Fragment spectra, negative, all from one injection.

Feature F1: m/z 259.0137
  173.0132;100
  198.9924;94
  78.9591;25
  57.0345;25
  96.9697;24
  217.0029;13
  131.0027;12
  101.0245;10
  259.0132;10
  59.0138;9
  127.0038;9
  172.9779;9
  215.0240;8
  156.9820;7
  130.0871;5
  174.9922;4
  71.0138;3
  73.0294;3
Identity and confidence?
Losses from the precursor: C2H2O to 217.0029, C2H4O2 to 198.9924, C3H2O3 to 173.0132. Low-mass fragments fit 127.0038 C5H3O4-, 101.0245 C4H5O3-, 59.0138 C2H3O2-, 57.0345 C3H5O-. Energy setting: 27.5.

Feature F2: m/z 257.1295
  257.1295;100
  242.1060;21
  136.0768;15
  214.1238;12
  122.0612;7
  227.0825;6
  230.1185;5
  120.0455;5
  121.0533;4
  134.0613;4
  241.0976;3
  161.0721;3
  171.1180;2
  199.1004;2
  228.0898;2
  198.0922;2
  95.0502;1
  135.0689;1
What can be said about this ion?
Ion C15H17N2O2-, likely [M-H]- of C15H18N2O2; structure open. Confidence 0.80. Energy setting: 27.5.
Annotated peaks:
257.1295 = C15H17N2O2- precursor
242.1060 = C14H14N2O2-•
230.1185 = C14H16NO2- loss of HCN
227.0825 = C13H11N2O2- loss of C2H6
214.1238 = C14H16NO- loss of HNCO
199.1004 = C13H13NO-•
198.0922 = C13H12NO- loss of C2H5NO
171.1180 = C13H15- loss of C2H2N2O2
161.0721 = C9H9N2O- loss of C6H8O
136.0768 = C8H10NO-
134.0613 = C8H8NO-
122.0612 = C7H8NO-
121.0533 = C7H7NO-•
120.0455 = C7H6NO-
95.0502 = C6H7O-

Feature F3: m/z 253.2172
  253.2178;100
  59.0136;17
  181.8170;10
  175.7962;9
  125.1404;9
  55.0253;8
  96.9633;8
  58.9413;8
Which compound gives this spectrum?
Ion C16H29O2-, likely [M-H]- of C16H30O2; structure open. Energy setting: 27.5.

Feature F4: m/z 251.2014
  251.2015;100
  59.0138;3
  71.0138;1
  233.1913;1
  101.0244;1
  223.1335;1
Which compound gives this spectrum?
Tentatively the lipid FA 16:2 (C16H28O2, [M-H]-). Confidence 0.69. Energy setting: 27.5.
Annotated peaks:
251.2015 = C16H27O2- precursor
233.1913 = C16H25O- loss of H2O
71.0138 = C3H3O2-
59.0138 = C2H3O2-

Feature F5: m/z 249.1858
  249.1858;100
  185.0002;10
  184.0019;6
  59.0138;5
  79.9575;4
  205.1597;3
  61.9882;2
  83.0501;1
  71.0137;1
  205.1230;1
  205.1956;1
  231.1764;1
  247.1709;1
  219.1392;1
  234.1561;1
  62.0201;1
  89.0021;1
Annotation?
Composition C16H25O2-; not identified further. Energy setting: 27.5.

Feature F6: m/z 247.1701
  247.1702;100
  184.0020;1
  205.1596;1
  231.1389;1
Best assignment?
Composition C16H23O2-; not identified further. Energy setting: 27.5.

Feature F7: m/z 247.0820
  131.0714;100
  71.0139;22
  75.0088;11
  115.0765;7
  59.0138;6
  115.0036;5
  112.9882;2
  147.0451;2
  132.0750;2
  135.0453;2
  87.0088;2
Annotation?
Tentative formulas, best first: C10H15O7- 0.88. The first would be C10H16O7 as [M-H]-. If C10H15O7-: main product ions: 131.0714 C6H11O3-, 115.0765 C6H11O2-, 115.0036 C4H3O4-, 75.0088 C2H3O3-, 71.0139 C3H3O2-, 59.0138 C2H3O2-. Energy setting: 27.5.

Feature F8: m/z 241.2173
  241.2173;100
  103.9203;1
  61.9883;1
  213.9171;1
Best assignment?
Composition C15H29O2-; not identified further. Energy setting: 27.5.

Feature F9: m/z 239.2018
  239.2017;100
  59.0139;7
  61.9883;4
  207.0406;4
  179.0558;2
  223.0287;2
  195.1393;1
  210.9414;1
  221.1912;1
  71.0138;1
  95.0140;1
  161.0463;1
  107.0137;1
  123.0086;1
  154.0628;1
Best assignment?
Composition C15H27O2-; not identified further. Energy setting: 27.5.

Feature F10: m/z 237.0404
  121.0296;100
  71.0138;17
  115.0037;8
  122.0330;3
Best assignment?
Tentatively 2-(benzoyloxy)butanedioic acid, O=C(O)CC(OC(=O)c1ccccc1)C(=O)O (C11H10O6, [M-H]-). Class: Benzene and substituted derivatives. Confidence 0.70. Energy setting: 27.5.
Chance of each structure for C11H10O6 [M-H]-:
2-(benzoyloxy)butanedioic acid, O=C(O)CC(OC(=O)c1ccccc1)C(=O)O 0.70
something else 0.30
Annotated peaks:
121.0296 = C7H5O2-
115.0037 = C4H3O4-
71.0138 = C3H3O2-

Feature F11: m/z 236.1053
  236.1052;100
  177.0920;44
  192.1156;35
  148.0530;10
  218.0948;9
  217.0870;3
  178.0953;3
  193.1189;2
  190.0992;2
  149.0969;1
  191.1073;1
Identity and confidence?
Losses from the precursor: H2O to 218.0948, CO2 to 192.1156. Energy setting: 27.5.

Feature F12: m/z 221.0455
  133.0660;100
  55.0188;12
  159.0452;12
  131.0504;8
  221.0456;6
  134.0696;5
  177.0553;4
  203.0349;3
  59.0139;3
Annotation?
[M-H]- of C11H10O5, probably 2-Succinylbenzoate, O=C(O)CCC(=O)c1ccccc1C(=O)O. Confidence 0.74. Energy setting: 27.5.
Chance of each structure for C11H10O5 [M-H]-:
2-Succinylbenzoate, O=C(O)CCC(=O)c1ccccc1C(=O)O 0.74
something else 0.26
Annotated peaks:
221.0456 = C11H9O5- precursor
159.0452 = C10H7O2- loss of CH2O3
133.0660 = C9H9O- loss of C2O4
131.0504 = C9H7O- loss of C2H2O4
55.0188 = C3H3O-

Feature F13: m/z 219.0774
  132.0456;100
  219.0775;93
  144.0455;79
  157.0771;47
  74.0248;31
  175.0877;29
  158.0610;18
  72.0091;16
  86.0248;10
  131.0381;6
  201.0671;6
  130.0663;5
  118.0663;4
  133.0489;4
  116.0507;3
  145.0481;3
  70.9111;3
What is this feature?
Tentatively Oxindolylalanine, NC(CC1C(=O)Nc2ccccc21)C(=O)O (C11H12N2O3, [M-H]-). Class: Indoles and derivatives. Confidence 0.58. Energy setting: 27.5.
Chance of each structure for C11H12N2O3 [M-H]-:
Oxindolylalanine, NC(CC1C(=O)Nc2ccccc21)C(=O)O 0.58
2-amino-3-(3-hydroxyindol-3-yl)propanoic acid, NC(CC1(O)C=Nc2ccccc21)C(=O)O 0.04
O=C(O)C1CC2c3ccccc3NOC2N1 0.03
something else 0.35
Annotated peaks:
219.0775 = C11H11N2O3- precursor
201.0671 = C11H9N2O2- loss of H2O
175.0877 = C10H11N2O- loss of CO2
158.0610 = C10H8NO- loss of CH3NO2
157.0771 = C10H9N2- loss of CH2O3
144.0455 = C9H6NO- loss of C2H5NO2
132.0456 = C8H6NO- loss of C3H5NO2
130.0663 = C9H8N- loss of C2H3NO3
86.0248 = C3H4NO2-
74.0248 = C2H4NO2-
72.0091 = C2H2NO2-

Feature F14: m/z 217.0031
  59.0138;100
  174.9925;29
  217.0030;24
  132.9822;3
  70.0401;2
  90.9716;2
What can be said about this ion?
Losses from the precursor: C2H2O to 174.9925. Low-mass fragments fit 59.0138 C2H3O2-. Energy setting: 27.5.

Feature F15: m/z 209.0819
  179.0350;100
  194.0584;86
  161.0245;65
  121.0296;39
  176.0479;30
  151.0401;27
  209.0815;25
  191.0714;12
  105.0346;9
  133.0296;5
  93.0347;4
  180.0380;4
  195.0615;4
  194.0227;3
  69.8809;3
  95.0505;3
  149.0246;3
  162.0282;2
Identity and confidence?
[M-H]- of C11H14O4, probably Sinapyl alcohol, COc1cc(C=CCO)cc(OC)c1O. Class: Phenols. Confidence 0.79. Energy setting: 27.5.
Chance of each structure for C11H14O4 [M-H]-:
Sinapyl alcohol, COc1cc(C=CCO)cc(OC)c1O 0.79
something else 0.21
Annotated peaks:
209.0815 = C11H13O4- precursor
194.0584 = C10H10O4-•
191.0714 = C11H11O3- loss of H2O
179.0350 = C9H7O4- loss of C2H6
176.0479 = C10H8O3-•
161.0245 = C9H5O3- loss of C2H8O
151.0401 = C8H7O3- loss of C3H6O
133.0296 = C8H5O2- loss of C3H8O2
121.0296 = C7H5O2- loss of C4H8O2
105.0346 = C7H5O-

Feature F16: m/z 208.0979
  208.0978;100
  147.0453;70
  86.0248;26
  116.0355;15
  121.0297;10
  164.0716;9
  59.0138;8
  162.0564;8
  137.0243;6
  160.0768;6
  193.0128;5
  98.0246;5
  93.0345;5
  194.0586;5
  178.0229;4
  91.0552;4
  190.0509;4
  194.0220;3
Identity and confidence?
Tentatively 2-(2-hydroxyethylamino)-3-phenylpropanoic acid, O=C(O)C(Cc1ccccc1)NCCO (C11H15NO3, [M-H]-). Confidence 0.58. Energy setting: 27.5.
Chance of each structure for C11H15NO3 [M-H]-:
2-(2-hydroxyethylamino)-3-phenylpropanoic acid, O=C(O)C(Cc1ccccc1)NCCO 0.58
something else 0.42
Annotated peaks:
208.0978 = C11H14NO3- precursor
164.0716 = C9H10NO2- loss of C2H4O
162.0564 = C9H8NO2- loss of C2H6O
160.0768 = C10H10NO- loss of CH4O2
147.0453 = C9H7O2- loss of C2H7NO
137.0243 = C7H5O3- loss of C4H9N
121.0297 = C7H5O2- loss of C4H9NO
116.0355 = C4H6NO3- loss of C7H8
98.0246 = C4H4NO2-
93.0345 = C6H5O-
91.0552 = C7H7-
86.0248 = C3H4NO2-
59.0138 = C2H3O2-

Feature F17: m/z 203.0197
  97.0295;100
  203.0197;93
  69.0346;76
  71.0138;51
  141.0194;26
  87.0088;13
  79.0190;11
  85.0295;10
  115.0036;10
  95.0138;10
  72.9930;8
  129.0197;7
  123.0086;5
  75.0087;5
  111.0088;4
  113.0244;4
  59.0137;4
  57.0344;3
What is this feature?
Tentatively Daucic acid, O=C(O)C1=CC(O)C(O)C(C(=O)O)O1 (C7H8O7, [M-H]-). Confidence 0.62. Energy setting: 27.5.
Chance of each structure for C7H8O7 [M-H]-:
Daucic acid, O=C(O)C1=CC(O)C(O)C(C(=O)O)O1 0.62
O=C(O)CC(O)C1OC(=O)C(O)=C1O 0.04
something else 0.34
Annotated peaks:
203.0197 = C7H7O7- precursor
141.0194 = C6H5O4- loss of CH2O3
129.0197 = C5H5O4- loss of C2H2O3
115.0036 = C4H3O4- loss of C3H4O3
97.0295 = C5H5O2-
95.0138 = C5H3O2-
87.0088 = C3H3O3-
85.0295 = C4H5O2-
79.0190 = C5H3O-
75.0087 = C2H3O3-
72.9930 = C2HO3-
71.0138 = C3H3O2-
69.0346 = C4H5O-

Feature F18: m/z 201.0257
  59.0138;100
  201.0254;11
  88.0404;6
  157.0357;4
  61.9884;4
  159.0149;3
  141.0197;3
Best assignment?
No annotation. Energy setting: 27.5.

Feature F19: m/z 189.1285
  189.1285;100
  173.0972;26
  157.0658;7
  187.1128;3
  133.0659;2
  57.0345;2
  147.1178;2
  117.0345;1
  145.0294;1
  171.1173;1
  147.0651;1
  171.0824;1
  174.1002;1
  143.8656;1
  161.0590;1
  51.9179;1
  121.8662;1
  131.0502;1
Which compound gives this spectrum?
Tentative formulas, best first: C13H17O- 0.92. The first would be C13H18O as [M-H]-. If C13H17O-: assigned ions: 173.0972 C12H13O-, 147.1178 C11H15-, 133.0659 C9H9O-, 117.0345 C8H5O-, 57.0345 C3H5O-. Energy setting: 27.5.

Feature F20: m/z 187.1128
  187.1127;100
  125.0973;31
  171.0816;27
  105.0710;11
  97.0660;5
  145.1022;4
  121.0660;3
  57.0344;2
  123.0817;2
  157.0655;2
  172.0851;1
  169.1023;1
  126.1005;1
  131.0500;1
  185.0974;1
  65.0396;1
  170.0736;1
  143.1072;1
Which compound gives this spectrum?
Ion C13H15O-, likely [M-H]- of C13H16O; structure open. Confidence 0.94. Energy setting: 27.5.
Annotated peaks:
187.1127 = C13H15O- precursor
171.0816 = C12H11O- loss of CH4
157.0655 = C11H9O- loss of C2H6
145.1022 = C11H13- loss of C2H2O
123.0817 = C8H11O- loss of C5H4
121.0660 = C8H9O- loss of C5H6
105.0710 = C8H9- loss of C5H6O
97.0660 = C6H9O- loss of C7H6
57.0344 = C3H5O-

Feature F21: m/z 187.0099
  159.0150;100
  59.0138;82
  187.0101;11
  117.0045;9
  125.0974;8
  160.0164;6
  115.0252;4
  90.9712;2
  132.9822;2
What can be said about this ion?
Losses from the precursor: CO to 159.0150. Energy setting: 27.5.

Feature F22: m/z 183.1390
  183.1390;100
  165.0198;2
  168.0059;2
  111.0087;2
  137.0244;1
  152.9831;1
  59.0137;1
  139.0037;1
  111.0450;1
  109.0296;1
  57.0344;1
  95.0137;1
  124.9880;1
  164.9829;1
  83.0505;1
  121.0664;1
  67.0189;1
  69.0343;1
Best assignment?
Composition C11H19O2-; not identified further. Energy setting: 27.5.

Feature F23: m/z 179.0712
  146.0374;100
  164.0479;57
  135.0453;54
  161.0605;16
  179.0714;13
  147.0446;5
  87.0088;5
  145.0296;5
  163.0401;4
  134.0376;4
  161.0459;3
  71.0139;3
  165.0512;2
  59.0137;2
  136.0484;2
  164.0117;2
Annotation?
[M-H]- of C10H12O3, probably Coniferyl alcohol, COc1cc(C=CCO)ccc1O. Confidence 0.80. Energy setting: 27.5.
Chance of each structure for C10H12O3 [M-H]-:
Coniferyl alcohol, COc1cc(C=CCO)ccc1O 0.80
4-[(E)-3-hydroxyprop-1-enyl]-3-methoxyphenol, COc1cc(O)ccc1C=CCO 0.05
5-[(E)-3-hydroxyprop-1-enyl]-2-methoxyphenol, COc1ccc(C=CCO)cc1O 0.04
something else 0.11
Annotated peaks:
179.0714 = C10H11O3- precursor
164.0479 = C9H8O3-•
161.0605 = C10H9O2- loss of H2O
147.0446 = C9H7O2- loss of CH4O
146.0374 = C9H6O2-•
145.0296 = C9H5O2- loss of CH6O
135.0453 = C8H7O2- loss of C2H4O
87.0088 = C3H3O3- loss of C7H8

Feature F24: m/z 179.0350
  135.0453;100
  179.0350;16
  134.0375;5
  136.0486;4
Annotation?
[M-H]- of C9H8O4, probably Caffeic acid, O=C(O)C=Cc1ccc(O)c(O)c1. Class: Cinnamic acids and derivatives. Confidence 0.87. Energy setting: 27.5.
Chance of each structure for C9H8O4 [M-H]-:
Caffeic acid, O=C(O)C=Cc1ccc(O)c(O)c1 0.87
something else 0.13
Annotated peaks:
179.0350 = C9H7O4- precursor
135.0453 = C8H7O2- loss of CO2

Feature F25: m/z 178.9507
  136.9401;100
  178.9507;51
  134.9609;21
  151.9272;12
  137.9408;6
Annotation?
Reads as inorganic or metal-containing ion. Confidence 0.80. Energy setting: 27.5.

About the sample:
Organism listed for the study: Perilla frutescens
Mass spectrometer: Q Exactive
Title: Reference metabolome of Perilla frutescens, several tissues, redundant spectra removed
